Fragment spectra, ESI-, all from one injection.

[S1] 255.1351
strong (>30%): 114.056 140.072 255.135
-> Ion formula C12H19N2O4-; adduct and structure open. Likely class: Carboxylic acids and derivatives.
Peaks: 255.135 C12H19N2O4- (precursor); 140.072 C7H10NO2-; 114.056 C5H8NO2-

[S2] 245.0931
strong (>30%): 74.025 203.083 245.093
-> [M-H]- of C13H14N2O3, probably N-Acetyltryptophan, CC(=O)NC(Cc1c[nH]c2ccccc12)C(=O)O.
Possible structures for C13H14N2O3 [M-H]- (probability): N-Acetyltryptophan, CC(=O)NC(Cc1c[nH]c2ccccc12)C(=O)O, p=0.87; not listed, p=0.13
Peaks: 245.093 C13H13N2O3- (precursor); 203.083 C11H11N2O2-; 74.025 C2H4NO2- glycinate

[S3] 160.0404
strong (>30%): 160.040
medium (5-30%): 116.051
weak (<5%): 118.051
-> C9H6NO2-; most likely C9H7NO2 as [M-H]-. No structure assigned. This scan alone may not settle the call.
Possible structures for C9H7NO2 [M-H]- (probability): Indole-3-carboxylic acid, O=C(O)c1c[nH]c2ccccc12, p=0.14; Indole-2-carboxylic acid, O=C(O)c1cc2ccccc2[nH]1, p=0.05; not listed, p=0.81
Peaks: 160.040 C9H6NO2- (precursor); 116.051 C8H6N-

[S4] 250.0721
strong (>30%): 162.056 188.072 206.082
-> C12H12NO5-; most likely C12H13NO5 as [M-H]-. No structure assigned.
Peaks: 206.082 C11H12NO3-; 188.072 C11H10NO2-; 162.056 C9H8NO2-

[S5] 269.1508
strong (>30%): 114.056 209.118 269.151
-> C13H21N2O4-; most likely C13H22N2O4 as [M-H]-. No structure assigned. Likely class: Carboxylic acids and derivatives.
Peaks: 269.151 C13H21N2O4- (precursor); 209.118 C12H17O3-; 114.056 C5H8NO2-

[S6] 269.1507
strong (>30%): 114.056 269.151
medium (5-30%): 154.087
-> Tentative composition C13H21N2O4-.
Peaks: 269.151 C13H21N2O4- (precursor); 154.087 C8H12NO2-; 114.056 C5H8NO2-

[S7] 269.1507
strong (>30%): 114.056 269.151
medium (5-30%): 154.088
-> Tentative composition C13H21N2O4-. Likely class: Carboxylic acids and derivatives.
Peaks: 269.151 C13H21N2O4- (precursor); 154.088 C8H12NO2-; 114.056 C5H8NO2-

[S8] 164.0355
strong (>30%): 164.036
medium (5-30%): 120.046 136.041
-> C8H6NO3-; most likely C8H7NO3 as [M-H]-. No structure assigned.
Possible structures for C8H7NO3 [M-H]- (probability): 5-Pyridoxolactone, Cc1ncc2c(c1O)COC2=O, p=0.29; 4-Pyridoxolactone, Cc1ncc2c(c1O)C(=O)OC2, p=0.08; Formylanthranilic acid, O=CNc1ccccc1C(=O)O, p=0.08; Isatinic acid, Nc1ccccc1C(=O)C(=O)O, p=0.04; not listed, p=0.51
Peaks: 164.036 C8H6NO3- (precursor); 136.041 C7H6NO2-; 120.046 C7H6NO-

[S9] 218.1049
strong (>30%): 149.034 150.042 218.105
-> C10H12N5O-; most likely C10H13N5O as [M-H]-. No structure assigned. Likely class: Imidazopyrimidines.
Possible structures for C10H13N5O [M-H]- (probability): 8-oxo-isopentenyladenine, CC(C)=CCNc1ncnc2[nH]c(=O)[nH]c12, p=0.07; 6-amino-3-(3-methylbut-2-enyl)-9H-purin-2-one, CC(C)=CCn1c(=O)nc(N)c2nc[nH]c21, p=0.06; 2-amino-1-(2-methylidenebutyl)-7H-purin-6-one, C=C(CC)Cn1c(N)nc2nc[nH]c2c1=O, p=0.03; not listed, p=0.84
Peaks: 218.105 C10H12N5O- (precursor); 150.042 C5H4N5O-; 149.034 C5H3N5O-•

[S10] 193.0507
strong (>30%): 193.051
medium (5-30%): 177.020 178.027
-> C10H9O4-; most likely C10H10O4 as [M-H]-. No structure assigned.
Peaks: 193.051 C10H9O4- (precursor); 178.027 C9H6O4-•; 177.020 C9H5O4-

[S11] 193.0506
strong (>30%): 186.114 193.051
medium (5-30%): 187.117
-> Ion formula C10H9O4-; adduct and structure open. This scan alone may not settle the call. Some main peaks are unassigned, so the spectrum may be mixed.

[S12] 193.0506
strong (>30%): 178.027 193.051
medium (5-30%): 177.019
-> C10H9O4-; most likely C10H10O4 as [M-H]-. No structure assigned.
Peaks: 193.051 C10H9O4- (precursor); 178.027 C9H6O4-•; 177.019 C9H5O4-

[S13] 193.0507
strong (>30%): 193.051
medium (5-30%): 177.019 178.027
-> C10H9O4-; most likely C10H10O4 as [M-H]-. No structure assigned.
Peaks: 193.051 C10H9O4- (precursor); 178.027 C9H6O4-•; 177.019 C9H5O4-

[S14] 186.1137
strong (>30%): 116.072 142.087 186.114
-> C9H16NO3-; most likely C9H17NO3 as [M-H]-. No structure assigned. Likely class: Carboxylic acids and derivatives.
Possible structures for C9H17NO3 [M-H]- (probability): CC(CC=O)NC(C(=O)O)C(C)C (in silico), p=0.10; 2-[(3-hydroxycyclobutyl)amino]-3-methylbutanoic acid, CC(C)C(NC1CC(O)C1)C(=O)O, p=0.08; not listed, p=0.82
Peaks: 186.114 C9H16NO3- (precursor); 142.087 C7H12NO2-; 116.072 C5H10NO2-

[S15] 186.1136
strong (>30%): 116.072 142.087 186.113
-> C9H16NO3-; most likely C9H17NO3 as [M-H]-. No structure assigned. Likely class: Carboxylic acids and derivatives.
Possible structures for C9H17NO3 [M-H]- (probability): CC(CC=O)NC(C(=O)O)C(C)C (in silico), p=0.10; 2-[(3-hydroxycyclobutyl)amino]-3-methylbutanoic acid, CC(C)C(NC1CC(O)C1)C(=O)O, p=0.08; not listed, p=0.82
Peaks: 186.113 C9H16NO3- (precursor); 142.087 C7H12NO2-; 116.072 C5H10NO2-
